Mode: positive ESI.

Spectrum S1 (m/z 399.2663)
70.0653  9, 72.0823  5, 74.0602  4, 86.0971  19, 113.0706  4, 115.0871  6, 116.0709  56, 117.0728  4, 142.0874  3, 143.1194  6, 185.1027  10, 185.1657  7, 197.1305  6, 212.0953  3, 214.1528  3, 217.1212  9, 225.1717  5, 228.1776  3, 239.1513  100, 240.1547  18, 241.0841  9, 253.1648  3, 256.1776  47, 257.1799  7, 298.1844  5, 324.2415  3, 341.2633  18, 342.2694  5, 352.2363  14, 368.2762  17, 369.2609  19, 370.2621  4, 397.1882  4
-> Low-mass fragments fit 116.0709 C5H10NO2+, 115.0871 C5H11N2O+, 86.0971 C5H12N+, 70.0653 C4H8N+. Commonly read as 86.0971 (leucine or isoleucine immonium), though other structures fit. tR 228 s.

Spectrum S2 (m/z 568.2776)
86.0975  14 C5H12N+, 101.0714  6 C4H9N2O+, 116.0716  28 C5H10NO2+, 120.0816  35 C8H10N+, 121.0880  5, 129.0643  6, 129.1031  6 C6H13N2O+, 136.0747  5, 173.0943  5, 181.0975  15 C9H13N2O2+, 205.0980  5 C11H13N2O2+, 208.1071  5, 209.0931  9 C10H13N2O3+, 211.1425  12 C9H17N5O+•, 213.1242  100 C10H17N2O3+, 214.1293  12, 217.1351  7 C13H17N2O+, 226.1176  18, 245.1307  13, 339.2052  22, 340.2088  5, 360.1899  10 C14H26N5O6+, 452.2895  11, 454.2753  5
-> C29H38N5O7+; most likely C29H37N5O7 as [M+H]+. No structure assigned. Estimated probability 0.71. tR 232 s.
Possible structures for C29H37N5O7 [M+H]+ (probability): O=C1CCC(C(=O)N2CCCC2C(=O)NC(Cc2ccccc2)C(=O)N2CCCC2C(=O)N2CCCC2C(=O)O)N1 (in silico): 0.19; something else: 0.81

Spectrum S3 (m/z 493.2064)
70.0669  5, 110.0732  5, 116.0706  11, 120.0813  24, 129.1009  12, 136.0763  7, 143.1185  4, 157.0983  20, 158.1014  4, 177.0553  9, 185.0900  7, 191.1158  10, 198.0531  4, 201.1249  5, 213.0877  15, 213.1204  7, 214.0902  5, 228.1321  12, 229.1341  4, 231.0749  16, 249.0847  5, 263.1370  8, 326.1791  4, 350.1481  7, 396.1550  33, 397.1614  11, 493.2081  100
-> Low-mass fragments fit 143.1185 C7H15N2O+, 136.0763 C8H10NO+, 120.0813 C8H10N+, 116.0706 C5H10NO2+. Commonly read as 136.0763 (tyrosine immonium), 120.0813 (phenylalanine immonium), though other structures fit. tR 234 s.

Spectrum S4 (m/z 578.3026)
86.0981  7, 116.0734  20, 120.0828  15, 136.0756  6 C8H10NO+, 147.0780  4, 199.1774  6, 203.1177  46 C12H15N2O+, 204.1215  9, 227.1758  6 C12H23N2O2+, 229.1578  11 C14H19N3+•, 251.1216  100 C13H19N2OS+, 252.1225  15, 279.1185  96, 280.1183  14 C14H18NO5+, 281.1134  7 C13H17N2O5+, 347.1790  4 C19H27N2O2S+, 350.1538  64 C17H24N3O3S+, 351.1603  16, 353.1830  7 C16H25N4O5+, 435.2434  10 C22H35N4O3S+ (C6H9NO3 lost), 463.2362  9 C26H31N4O4+ (C2H13NO2S lost), 464.2412  4
-> Ion formula probably C28H44N5O6S+. Estimated probability 0.56. tR 255 s.
Possible structures for C28H43N5O6S [M+H]+ (probability): CSCCC(NC(=O)C(N)Cc1ccccc1)C(=O)NC(CC(C)C)C(=O)NC(C)C(=O)N1CCCC1C(=O)O (in silico): 0.11; something else: 0.89

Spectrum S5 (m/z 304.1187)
105.0708  35 C8H9+ (C8H9NO5 lost), 106.0761  5, 133.0651  100 C9H9O+ (C7H9NO4 lost), 134.0683  11, 161.0608  34 C10H9O2+ (C6H9NO3 lost), 162.0644  4, 189.0549  27 C11H9O3+ (C5H9NO2 lost)
-> Ion formula probably C16H18NO5+. Estimated probability 0.70. tR 263 s.

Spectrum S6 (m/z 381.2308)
167.0341  40 C8H7O4+, 168.0397  4, 179.0686  3, 221.0828  32, 222.0828  4, 223.0969  28 C12H15O4+ (C9H18O2 lost), 224.0960  4, 239.0917  100 C12H15O5+ (C9H18O lost), 240.0963  9, 241.1003  3, 295.1547  6 C16H23O5+ (C5H10O lost)
-> C21H33O6+; most likely C21H32O6 as [M+H]+. No structure assigned. Estimated probability 0.83. tR 394 s.

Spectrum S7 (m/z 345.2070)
107.0864  19 C8H11+, 121.1024  10 C9H13+, 131.0866  16 C10H11+, 133.1025  7 C10H13+, 135.1164  7 C10H15+, 143.0883  8, 145.0599  8, 145.1012  20 C11H13+, 149.0179  8, 149.0603  6 C9H9O2+ (C12H20O2 lost), 149.0965  9 C10H13O+ (C11H16O3 lost), 149.1325  30 C11H17+ (C10H12O4 lost), 153.0147  7, 155.0848  9, 158.1071  10, 159.0797  21, 163.0768  11 C10H11O2+ (C11H18O2 lost), 167.0354  17 C8H7O4+ (C13H22 lost), 173.1342  41, 174.1338  6, 191.0732  8, 191.1425  8, 201.0898  10, 201.1271  100 C14H17O+ (C7H12O3 lost), 202.1304  13, 209.0815  26 C11H13O4+ (C10H16 lost), 215.1422  6, 219.1399  10, 225.1281  8 C16H17O+ (C5H12O3 lost), 243.1417  8, 261.1451  9, 267.1390  12 C18H19O2+ (C3H10O2 lost), 285.1507  20 C18H21O3+ (C3H8O lost), 299.2026  6 C20H27O2+ (CH2O2 lost), 309.1890  7, 327.1995  17
-> C21H29O4+; most likely C21H28O4 as [M+H]+. No structure assigned. Estimated probability 0.79. tR 417 s.

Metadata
Source given for the study: food metagenome
Instrument: maXis
Run details: method: C18 reverse phase UHPLC, ESI positive, Bruker maXis impact HD; material: beverage; food category: beverage_alcoholic; setting: liquid; extract: ethanol-water (9:1)
Project: GFOP - Food - Beverage - Data set 1
